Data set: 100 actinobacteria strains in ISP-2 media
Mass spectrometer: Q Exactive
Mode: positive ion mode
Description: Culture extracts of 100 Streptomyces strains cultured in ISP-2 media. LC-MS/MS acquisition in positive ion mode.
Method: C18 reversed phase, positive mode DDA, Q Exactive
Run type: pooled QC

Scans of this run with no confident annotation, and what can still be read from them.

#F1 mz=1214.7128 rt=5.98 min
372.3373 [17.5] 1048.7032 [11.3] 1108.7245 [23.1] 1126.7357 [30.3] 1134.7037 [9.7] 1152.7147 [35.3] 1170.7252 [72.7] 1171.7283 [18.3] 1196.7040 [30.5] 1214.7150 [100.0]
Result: Tentatively Malonylniphimycin, CNC(=N)NCCCC=CCCCC(C)CC(C)C1OC(=O)C(C)C(O)C=CC(C)C(O)CC(O)C(C)C(O)CCC(C)C(O)CC2(O)OC(CC(OC(=O)CC(=O)O)CC(O)CC(O)CC(O)C=CC=CC1C)CC(OC(=O)CC(=O)O)C2O or a related isomer (C61H103N3O21, [M+H]+). Class: Carboxylic acids and derivatives.
Peak formulas, by exact mass: m/z 1214.7150 C61H104N3O21+ (precursor) | m/z 1196.7040 C61H102N3O20+ | m/z 1170.7252 C60H104N3O19+ | m/z 1152.7147 C60H102N3O18+ | m/z 1134.7037 C60H100N3O17+ | m/z 1126.7357 C59H104N3O17+ | m/z 1108.7245 C59H102N3O16+ | m/z 1048.7032 C57H98N3O14+ | m/z 372.3373 C24H42N3+
Structure candidates for C61H103N3O21 [M+H]+, most likely first: Malonylniphimycin, CNC(=N)NCCCC=CCCCC(C)CC(C)C1OC(=O)C(C)C(O)C=CC(C)C(O)CC(O)C(C)C(O)CCC(C)C(O)CC2(O)OC(CC(OC(=O)CC(=O)O)CC(O)CC(O)CC(O)C=CC=CC1C)CC(OC(=O)CC(=O)O)C2O: 18% | other: 82%

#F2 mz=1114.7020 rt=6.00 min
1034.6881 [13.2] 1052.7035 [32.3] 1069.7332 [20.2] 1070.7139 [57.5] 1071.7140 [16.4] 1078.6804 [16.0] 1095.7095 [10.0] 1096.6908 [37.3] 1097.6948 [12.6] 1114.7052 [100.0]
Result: Neutral losses: H2O to 1096.6908, 2 H2O to 1078.6804, CO2 to 1070.7139. Formula: undetermined. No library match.

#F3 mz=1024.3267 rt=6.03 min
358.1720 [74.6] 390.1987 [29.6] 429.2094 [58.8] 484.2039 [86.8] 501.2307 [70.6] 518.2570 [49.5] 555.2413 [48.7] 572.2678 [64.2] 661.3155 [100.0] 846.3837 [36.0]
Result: Formula: undetermined. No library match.

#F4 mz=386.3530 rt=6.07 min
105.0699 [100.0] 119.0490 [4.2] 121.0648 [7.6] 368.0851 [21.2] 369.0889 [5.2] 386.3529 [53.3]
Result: By mass alone: 121.0648 C8H9O+, 105.0699 C8H9+. Formula: undetermined. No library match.

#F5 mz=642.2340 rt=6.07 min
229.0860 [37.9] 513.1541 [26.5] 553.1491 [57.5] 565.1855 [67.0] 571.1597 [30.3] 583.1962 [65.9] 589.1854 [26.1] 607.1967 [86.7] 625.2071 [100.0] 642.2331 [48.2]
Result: Neutral losses: NH3 to 625.2071, H2O + NH3 to 607.1967. Formula candidates: C36H36NO10+ (81% of fragment height); C24H40N3O17+ (82% of fragment height). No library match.

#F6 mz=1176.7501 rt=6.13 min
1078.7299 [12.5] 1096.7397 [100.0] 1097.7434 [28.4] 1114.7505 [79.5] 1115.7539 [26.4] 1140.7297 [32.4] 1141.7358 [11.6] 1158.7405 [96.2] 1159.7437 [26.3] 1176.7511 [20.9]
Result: Neutral losses: H2O to 1158.7405, 2 H2O to 1140.7297. Formula: undetermined. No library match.

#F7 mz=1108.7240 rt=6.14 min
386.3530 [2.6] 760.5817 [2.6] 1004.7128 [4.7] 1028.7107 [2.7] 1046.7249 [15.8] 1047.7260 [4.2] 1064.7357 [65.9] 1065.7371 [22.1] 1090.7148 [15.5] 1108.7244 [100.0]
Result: Neutral losses: H2O to 1090.7148, CO2 to 1064.7357. Formula: undetermined. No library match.

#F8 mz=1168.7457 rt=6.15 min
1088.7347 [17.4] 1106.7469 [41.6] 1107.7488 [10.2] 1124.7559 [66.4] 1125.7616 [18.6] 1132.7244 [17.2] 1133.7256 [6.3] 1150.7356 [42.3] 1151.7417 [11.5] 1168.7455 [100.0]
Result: Tentative composition C61H106N3O18+.
Peak formulas, by exact mass: m/z 1168.7455 C61H106N3O18+ (precursor) | m/z 1150.7356 C61H104N3O17+ | m/z 1132.7244 C61H102N3O16+ | m/z 1124.7559 C60H106N3O16+ | m/z 1106.7469 C60H104N3O15+ | m/z 1088.7347 C60H102N3O14+

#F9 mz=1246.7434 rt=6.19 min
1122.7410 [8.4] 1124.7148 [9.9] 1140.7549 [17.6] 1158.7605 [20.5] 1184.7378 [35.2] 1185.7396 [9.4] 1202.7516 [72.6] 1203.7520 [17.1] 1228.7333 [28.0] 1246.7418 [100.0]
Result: Tentative composition C62H108N3O22+. This ion alone may not settle the call.
Peak formulas, by exact mass: m/z 1246.7418 C62H108N3O22+ (precursor) | m/z 1228.7333 C62H106N3O21+ | m/z 1202.7516 C61H108N3O20+ | m/z 1158.7605 C60H108N3O18+ | m/z 1140.7549 C60H106N3O17+ | m/z 1124.7148 C56H104N2O20+• | m/z 1122.7410 C60H104N3O16+

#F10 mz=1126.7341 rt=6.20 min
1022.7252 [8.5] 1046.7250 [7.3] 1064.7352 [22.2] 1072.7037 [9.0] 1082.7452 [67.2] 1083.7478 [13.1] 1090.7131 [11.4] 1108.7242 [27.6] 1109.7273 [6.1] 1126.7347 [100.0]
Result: Neutral losses: H2O to 1108.7242, 2 H2O to 1090.7131, CO2 to 1082.7452, 3 H2O to 1072.7037. Formula: undetermined. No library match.

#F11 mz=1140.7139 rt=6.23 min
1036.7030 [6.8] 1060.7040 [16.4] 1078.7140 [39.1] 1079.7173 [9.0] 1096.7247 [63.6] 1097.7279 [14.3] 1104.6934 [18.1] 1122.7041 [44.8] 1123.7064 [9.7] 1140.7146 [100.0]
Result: Neutral losses: H2O to 1122.7041, 2 H2O to 1104.6934, CO2 to 1096.7247. Formula: undetermined. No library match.

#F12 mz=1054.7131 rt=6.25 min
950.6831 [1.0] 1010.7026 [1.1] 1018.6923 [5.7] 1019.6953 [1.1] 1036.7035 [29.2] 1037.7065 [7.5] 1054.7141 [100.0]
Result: Neutral losses: H2O to 1036.7035, 2 H2O to 1018.6923. Formula: undetermined. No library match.

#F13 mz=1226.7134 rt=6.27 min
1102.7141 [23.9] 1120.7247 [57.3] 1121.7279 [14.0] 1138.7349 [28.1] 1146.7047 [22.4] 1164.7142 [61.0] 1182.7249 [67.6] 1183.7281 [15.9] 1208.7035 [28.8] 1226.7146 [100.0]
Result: Neutral losses: H2O to 1208.7035, CO2 to 1182.7249. Formula: undetermined. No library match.

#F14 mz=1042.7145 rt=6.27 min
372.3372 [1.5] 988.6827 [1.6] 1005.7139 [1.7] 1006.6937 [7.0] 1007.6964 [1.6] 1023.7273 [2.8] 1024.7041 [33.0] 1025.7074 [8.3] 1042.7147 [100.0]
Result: Neutral losses: H2O to 1024.7041, 2 H2O to 1006.6937. Formula: undetermined. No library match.

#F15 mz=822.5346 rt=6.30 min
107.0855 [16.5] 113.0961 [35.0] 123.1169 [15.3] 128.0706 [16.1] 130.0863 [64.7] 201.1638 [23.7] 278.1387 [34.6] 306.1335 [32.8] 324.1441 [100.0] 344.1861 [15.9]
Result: Tentative composition C45H76NO12+.
Peak formulas, by exact mass: m/z 344.1861 C20H26NO4+ | m/z 324.1441 C16H22NO6+ | m/z 306.1335 C16H20NO5+ | m/z 278.1387 C15H20NO4+ | m/z 201.1638 C15H21+ | m/z 130.0863 C6H12NO2+ | m/z 128.0706 C6H10NO2+ | m/z 123.1169 C9H15+ | m/z 113.0961 C7H13O+ | m/z 107.0855 C8H11+
Structure candidates for C45H75NO12 [M+H]+, most likely first: Meridamycin, CCC1=CCC(C(C)=CC(C)C(C)O)OC(=O)C2CCCCN2C(=O)C(=O)C2(O)OC(CCC2C)CC(O)C(C)C(O)CC(O)CC(O)C(C)=CC(C)CC(C)C1O: 16% | other: 84%

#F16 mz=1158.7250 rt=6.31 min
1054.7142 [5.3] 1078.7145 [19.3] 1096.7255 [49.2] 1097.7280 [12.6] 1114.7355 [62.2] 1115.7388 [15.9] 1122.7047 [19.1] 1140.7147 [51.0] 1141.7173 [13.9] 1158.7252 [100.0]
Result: Neutral losses: H2O to 1140.7147, 2 H2O to 1122.7047, CO2 to 1114.7355. Formula: undetermined. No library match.

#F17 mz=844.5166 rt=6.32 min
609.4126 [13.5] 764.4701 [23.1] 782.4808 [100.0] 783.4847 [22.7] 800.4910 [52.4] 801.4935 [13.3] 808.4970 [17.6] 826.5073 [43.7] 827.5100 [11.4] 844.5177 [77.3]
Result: Tentative composition C45H75NNaO12+.
Peak formulas, by exact mass: m/z 844.5177 C45H75NNaO12+ (precursor) | m/z 826.5073 C45H73NNaO11+

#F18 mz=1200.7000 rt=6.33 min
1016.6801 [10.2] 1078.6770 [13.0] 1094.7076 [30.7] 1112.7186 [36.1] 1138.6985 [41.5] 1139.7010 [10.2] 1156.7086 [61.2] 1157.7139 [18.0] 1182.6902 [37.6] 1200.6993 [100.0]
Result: Tentative composition C60H102N3O21+.
Peak formulas, by exact mass: m/z 1200.6993 C60H102N3O21+ (precursor) | m/z 1182.6902 C60H100N3O20+ | m/z 1156.7086 C59H102N3O19+ | m/z 1138.6985 C59H100N3O18+ | m/z 1112.7186 C58H102N3O17+ | m/z 1094.7076 C58H100N3O16+ | m/z 1078.6770 C57H96N3O16+

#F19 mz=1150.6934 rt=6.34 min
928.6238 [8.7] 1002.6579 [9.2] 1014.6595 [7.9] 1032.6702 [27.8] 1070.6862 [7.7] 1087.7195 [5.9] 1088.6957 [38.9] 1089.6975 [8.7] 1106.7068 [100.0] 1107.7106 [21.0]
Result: Tentative composition C58H101N3NaO18+. This ion alone may not settle the call.
Peak formulas, by exact mass: m/z 1106.7068 C57H101N3NaO16+ | m/z 1088.6957 C57H99N3NaO15+ | m/z 1070.6862 C57H97N3NaO14+ | m/z 1002.6579 C53H93N3NaO13+

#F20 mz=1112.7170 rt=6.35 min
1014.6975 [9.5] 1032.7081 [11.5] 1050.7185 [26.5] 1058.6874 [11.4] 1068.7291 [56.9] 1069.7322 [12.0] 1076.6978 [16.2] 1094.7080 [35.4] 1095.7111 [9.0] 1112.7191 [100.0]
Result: Tentative composition C58H102N3O17+. This ion alone may not settle the call.
Peak formulas, by exact mass: m/z 1112.7191 C58H102N3O17+ (precursor) | m/z 1094.7080 C58H100N3O16+ | m/z 1076.6978 C58H98N3O15+ | m/z 1068.7291 C57H102N3O15+ | m/z 1058.6874 C58H96N3O14+ | m/z 1050.7185 C57H100N3O14+ | m/z 1032.7081 C57H98N3O13+ | m/z 1014.6975 C57H96N3O12+

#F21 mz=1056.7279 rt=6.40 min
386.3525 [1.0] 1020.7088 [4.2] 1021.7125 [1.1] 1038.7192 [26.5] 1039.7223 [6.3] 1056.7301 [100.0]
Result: Tentatively Amycin B, CNC(=N)NCCCC=CCCCC(C)CC(C)C1OC(=O)C(C)C(O)C=CC(C)C(O)CC(O)C(C)C(O)CCC(C)C(O)CC2(O)OC(CC(O)CC(O)CC(O)C(C)C(O)C=CC=CC1C)CC(O)C2O or a related isomer (C56H101N3O15, [M+H]+).
Peak formulas, by exact mass: m/z 1056.7301 C56H102N3O15+ (precursor) | m/z 1038.7192 C56H100N3O14+ | m/z 1020.7088 C56H98N3O13+
Structure candidates for C56H101N3O15 [M+H]+, most likely first: Amycin B, CNC(=N)NCCCC=CCCCC(C)CC(C)C1OC(=O)C(C)C(O)C=CC(C)C(O)CC(O)C(C)C(O)CCC(C)C(O)CC2(O)OC(CC(O)CC(O)CC(O)C(C)C(O)C=CC=CC1C)CC(O)C2O: 12% | CN=C(N)NCCCC=CCCCC(C)CC(C)C1OC(=O)C(C)C(O)C=CC(C)C(O)C(C)C(O)C(C)C(O)CCCC(O)CC2(O)OC(CC(O)CC(O)CC(O)C(C)C(O)C=CC=CC1C)CC(O)C2O: 4% | other: 84%

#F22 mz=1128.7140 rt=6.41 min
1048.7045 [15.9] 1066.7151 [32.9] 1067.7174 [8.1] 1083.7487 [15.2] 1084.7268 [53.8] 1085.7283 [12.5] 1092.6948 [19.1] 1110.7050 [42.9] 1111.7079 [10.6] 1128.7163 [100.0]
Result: C58H102N3O18+; most likely C58H101N3O18 as [M+H]+. No structure assigned.
Peak formulas, by exact mass: m/z 1128.7163 C58H102N3O18+ (precursor) | m/z 1110.7050 C58H100N3O17+ | m/z 1092.6948 C58H98N3O16+ | m/z 1084.7268 C57H102N3O16+ | m/z 1066.7151 C57H100N3O15+ | m/z 1048.7045 C57H98N3O14+

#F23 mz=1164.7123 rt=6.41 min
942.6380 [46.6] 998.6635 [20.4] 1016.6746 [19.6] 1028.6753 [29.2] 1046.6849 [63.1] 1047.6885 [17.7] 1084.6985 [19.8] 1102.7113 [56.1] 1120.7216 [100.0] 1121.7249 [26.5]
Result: C59H103N3NaO18+; most likely C59H103N3O18 as [M+Na]+. No structure assigned.
Peak formulas, by exact mass: m/z 1120.7216 C58H103N3NaO16+ | m/z 1102.7113 C58H101N3NaO15+
Structure candidates for C59H103N3O18 [M+Na]+, most likely first: Niphimycin, CNC(=N)NCCCC=CCCCC(C)CC(C)C1OC(=O)C(C)C(O)C=CC(C)C(O)CC(O)C(C)C(O)CCC(C)C(O)CC2(O)OC(CC(OC(=O)CC(=O)O)CC(O)CC(O)C(C)C(O)C=CC=CC1C)CC(O)C2O: 22% | niphimycin C, CN=C(N)NCCCC=CCCCC(C)CC(C)C1OC(=O)C(C)C(O)C=CC(C)C(O)CC(O)C(C)C(O)CCC(C)C(O)CC2(O)OC(CC(O)CC(OC(=O)CC(=O)O)CC(O)C(C)C(O)C=CC=CC1C)CC(O)C2O: 11% | Scopafungin, CC(CCCC=CCCCN(C)C(=N)N)CC(C)C1OC(=O)C(C)C(O)C=CC(C)C(O)C(C)C(O)C(C)C(O)CCCC(O)CC2(O)OC(CC(OC(=O)CC(=O)O)CC(O)CC(O)C(C)C(O)C=CC=CC1C)CC(O)C2O: 7% | other: 60%

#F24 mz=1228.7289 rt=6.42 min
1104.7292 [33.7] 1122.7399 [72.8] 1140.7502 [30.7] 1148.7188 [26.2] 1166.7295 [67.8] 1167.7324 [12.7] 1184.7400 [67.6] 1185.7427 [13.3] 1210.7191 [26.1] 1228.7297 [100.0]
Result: Tentatively Niphimycin E, CNC(=N)NCCCC=CCCCC(C)CC(C)C1OC(=O)C(C)C(O)C=CC(C)C(O)CC(O)C(C)C(O)CCC(C)C(OC(=O)CC(=O)O)CC2(O)OC(CC(OC(=O)CC(=O)O)CC(O)CC(O)C(C)C(O)C=CC=CC1C)CC(O)C2O or a related isomer (C62H105N3O21, [M+H]+).
Peak formulas, by exact mass: m/z 1228.7297 C62H106N3O21+ (precursor) | m/z 1210.7191 C62H104N3O20+ | m/z 1184.7400 C61H106N3O19+ | m/z 1166.7295 C61H104N3O18+ | m/z 1148.7188 C61H102N3O17+ | m/z 1140.7502 C60H106N3O17+ | m/z 1122.7399 C60H104N3O16+ | m/z 1104.7292 C60H102N3O15+
Structure candidates for C62H105N3O21 [M+H]+, most likely first: 19-O-malonylniphimycin, CNC(=N)NCCCC=CCCCC(C)CC(C)C1OC(=O)C(C)C(O)C=CC(C)C(O)CC(O)C(C)C(O)CCC(C)C(O)CC2(O)OC(CC(OC(=O)CC(=O)O)CC(O)CC(O)C(C)C(O)C=CC=CC1C)CC(OC(=O)CC(=O)O)C2O: 16% | Niphimycin D, CN=C(N)NCCCC=CCCCC(C)CC(C)C1OC(=O)C(C)C(O)C=CC(C)C(O)CC(O)C(C)C(O)CCC(C)C(O)CC2(O)OC(CC(O)CC(OC(=O)CC(=O)O)CC(O)C(C)C(O)C=CC=CC1C)CC(OC(=O)CC(=O)O)C2O: 9% | Niphimycin E, CNC(=N)NCCCC=CCCCC(C)CC(C)C1OC(=O)C(C)C(O)C=CC(C)C(O)CC(O)C(C)C(O)CCC(C)C(OC(=O)CC(=O)O)CC2(O)OC(CC(OC(=O)CC(=O)O)CC(O)CC(O)C(C)C(O)C=CC=CC1C)CC(O)C2O: 4% | CNC(=N)NCCCC=CCCCC(C)CC(C)C1OC(=O)C(C)C(O)C=CC(C)C(O)CC(O)C(C)C(O)CCC(C)C(O)CC2(O)OC(CC(OC(=O)CC(=O)O)CC(O)CC(O)C(C)C(O)C=CC=CC1C)CC(O)C2OC(=O)CC(=O)O: 3% | other: 68%

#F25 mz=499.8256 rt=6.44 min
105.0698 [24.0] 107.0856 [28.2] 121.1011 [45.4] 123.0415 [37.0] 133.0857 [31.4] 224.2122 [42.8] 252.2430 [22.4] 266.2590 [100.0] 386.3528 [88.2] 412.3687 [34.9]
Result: By mass alone: 133.0857 C6H13O3+, 121.1011 C9H13+, 107.0856 C8H11+, 105.0698 C8H9+. Commonly read as 133.0857 (polyethylene glycol unit), though other structures fit. Formula: undetermined. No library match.

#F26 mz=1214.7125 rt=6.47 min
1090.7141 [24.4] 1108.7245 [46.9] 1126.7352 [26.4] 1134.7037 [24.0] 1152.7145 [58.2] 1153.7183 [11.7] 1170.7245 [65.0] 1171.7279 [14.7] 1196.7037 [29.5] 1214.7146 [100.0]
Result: Tentatively Malonylniphimycin, CNC(=N)NCCCC=CCCCC(C)CC(C)C1OC(=O)C(C)C(O)C=CC(C)C(O)CC(O)C(C)C(O)CCC(C)C(O)CC2(O)OC(CC(OC(=O)CC(=O)O)CC(O)CC(O)CC(O)C=CC=CC1C)CC(OC(=O)CC(=O)O)C2O or a related isomer (C61H103N3O21, [M+H]+).
Peak formulas, by exact mass: m/z 1214.7146 C61H104N3O21+ (precursor) | m/z 1196.7037 C61H102N3O20+ | m/z 1170.7245 C60H104N3O19+ | m/z 1152.7145 C60H102N3O18+ | m/z 1134.7037 C60H100N3O17+ | m/z 1126.7352 C59H104N3O17+ | m/z 1108.7245 C59H102N3O16+ | m/z 1090.7141 C59H100N3O15+
Structure candidates for C61H103N3O21 [M+H]+, most likely first: Malonylniphimycin, CNC(=N)NCCCC=CCCCC(C)CC(C)C1OC(=O)C(C)C(O)C=CC(C)C(O)CC(O)C(C)C(O)CCC(C)C(O)CC2(O)OC(CC(OC(=O)CC(=O)O)CC(O)CC(O)CC(O)C=CC=CC1C)CC(OC(=O)CC(=O)O)C2O: 18% | other: 82%

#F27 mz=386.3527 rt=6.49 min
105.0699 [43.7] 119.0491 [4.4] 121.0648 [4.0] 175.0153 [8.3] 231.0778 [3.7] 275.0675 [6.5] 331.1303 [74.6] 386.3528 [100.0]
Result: By mass alone: 121.0648 C8H9O+, 105.0699 C8H9+. Formula: undetermined. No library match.

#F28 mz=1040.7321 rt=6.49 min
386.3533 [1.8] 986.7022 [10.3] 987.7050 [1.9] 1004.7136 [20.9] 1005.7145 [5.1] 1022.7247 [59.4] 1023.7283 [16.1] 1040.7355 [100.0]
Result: Neutral losses: H2O to 1022.7247, 2 H2O to 1004.7136, 3 H2O to 986.7022. Formula: undetermined. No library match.

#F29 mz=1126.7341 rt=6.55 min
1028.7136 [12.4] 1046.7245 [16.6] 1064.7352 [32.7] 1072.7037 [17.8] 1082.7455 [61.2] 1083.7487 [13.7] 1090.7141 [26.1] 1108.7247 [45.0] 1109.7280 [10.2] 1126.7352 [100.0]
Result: Neutral losses: H2O to 1108.7247, 2 H2O to 1090.7141, CO2 to 1082.7455, 3 H2O to 1072.7037. Formula: undetermined. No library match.

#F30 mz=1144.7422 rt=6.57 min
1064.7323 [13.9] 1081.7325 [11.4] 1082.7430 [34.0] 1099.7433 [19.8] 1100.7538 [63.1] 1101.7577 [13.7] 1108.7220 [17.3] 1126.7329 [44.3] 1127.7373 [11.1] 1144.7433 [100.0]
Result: Tentative composition C59H104N3O18+. The selected precursor is its M+2 isotope peak.

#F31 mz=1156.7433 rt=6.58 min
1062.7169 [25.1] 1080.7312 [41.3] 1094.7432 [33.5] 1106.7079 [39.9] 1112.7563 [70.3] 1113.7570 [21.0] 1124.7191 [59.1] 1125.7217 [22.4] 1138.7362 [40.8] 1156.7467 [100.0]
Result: Tentative composition C60H106N3O18+.
Peak formulas, by exact mass: m/z 1156.7467 C60H106N3O18+ (precursor) | m/z 1138.7362 C60H104N3O17+ | m/z 1124.7191 C59H102N3O17+ | m/z 1112.7563 C59H106N3O16+ | m/z 1106.7079 C59H100N3O16+ | m/z 1080.7312 C58H102N3O15+

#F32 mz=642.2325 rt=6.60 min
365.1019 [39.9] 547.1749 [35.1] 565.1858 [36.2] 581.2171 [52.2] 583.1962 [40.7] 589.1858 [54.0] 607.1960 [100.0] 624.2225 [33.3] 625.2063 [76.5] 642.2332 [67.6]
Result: Neutral losses: NH3 to 625.2063, H2O to 624.2225, H2O + NH3 to 607.1960. Formula candidates: C36H36NO10+ (85% of fragment height); C28H40N3O12S+ (85% of fragment height). Assuming C36H36NO10+: assigned ions: 625.2063 C36H33O10+, 624.2225 C36H34NO9+, 607.1960 C36H31O9+, 589.1858 C36H29O8+, 583.1962 C34H31O9+, 581.2171 C35H33O8+, 565.1858 C34H29O8+, 547.1749 C34H27O7+, 365.1019 C21H17O6+. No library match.

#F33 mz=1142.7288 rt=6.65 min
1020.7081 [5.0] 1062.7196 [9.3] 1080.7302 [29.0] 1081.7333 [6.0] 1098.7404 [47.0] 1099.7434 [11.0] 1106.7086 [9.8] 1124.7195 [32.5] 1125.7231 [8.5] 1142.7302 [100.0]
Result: Tentatively Niphimycin, CNC(=N)NCCCC=CCCCC(C)CC(C)C1OC(=O)C(C)C(O)C=CC(C)C(O)CC(O)C(C)C(O)CCC(C)C(O)CC2(O)OC(CC(OC(=O)CC(=O)O)CC(O)CC(O)C(C)C(O)C=CC=CC1C)CC(O)C2O or a related isomer (C59H103N3O18, [M+H]+). Class: Macrolides and analogues.
Peak formulas, by exact mass: m/z 1142.7302 C59H104N3O18+ (precursor) | m/z 1124.7195 C59H102N3O17+ | m/z 1106.7086 C59H100N3O16+ | m/z 1098.7404 C58H104N3O16+ | m/z 1080.7302 C58H102N3O15+ | m/z 1062.7196 C58H100N3O14+ | m/z 1020.7081 C56H98N3O13+
Structure candidates for C59H103N3O18 [M+H]+, most likely first: Niphimycin, CNC(=N)NCCCC=CCCCC(C)CC(C)C1OC(=O)C(C)C(O)C=CC(C)C(O)CC(O)C(C)C(O)CCC(C)C(O)CC2(O)OC(CC(OC(=O)CC(=O)O)CC(O)CC(O)C(C)C(O)C=CC=CC1C)CC(O)C2O: 25% | Scopafungin, CC(CCCC=CCCCN(C)C(=N)N)CC(C)C1OC(=O)C(C)C(O)C=CC(C)C(O)C(C)C(O)C(C)C(O)CCCC(O)CC2(O)OC(CC(OC(=O)CC(=O)O)CC(O)CC(O)C(C)C(O)C=CC=CC1C)CC(O)C2O: 21% | niphimycin C, CN=C(N)NCCCC=CCCCC(C)CC(C)C1OC(=O)C(C)C(O)C=CC(C)C(O)CC(O)C(C)C(O)CCC(C)C(O)CC2(O)OC(CC(O)CC(OC(=O)CC(=O)O)CC(O)C(C)C(O)C=CC=CC1C)CC(O)C2O: 11% | other: 43%

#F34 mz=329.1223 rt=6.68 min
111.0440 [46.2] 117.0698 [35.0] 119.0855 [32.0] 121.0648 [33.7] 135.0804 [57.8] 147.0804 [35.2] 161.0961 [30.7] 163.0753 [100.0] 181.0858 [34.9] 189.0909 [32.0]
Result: C15H21O8+; most likely C15H20O8 as [M+H]+. No structure assigned.
Peak formulas, by exact mass: m/z 189.0909 C12H13O2+ | m/z 181.0858 C10H13O3+ | m/z 163.0753 C10H11O2+ | m/z 161.0961 C11H13O+ | m/z 147.0804 C10H11O+ | m/z 135.0804 C9H11O+ | m/z 121.0648 C8H9O+ | m/z 119.0855 C9H11+ | m/z 117.0698 C9H9+ | m/z 111.0440 C6H7O2+
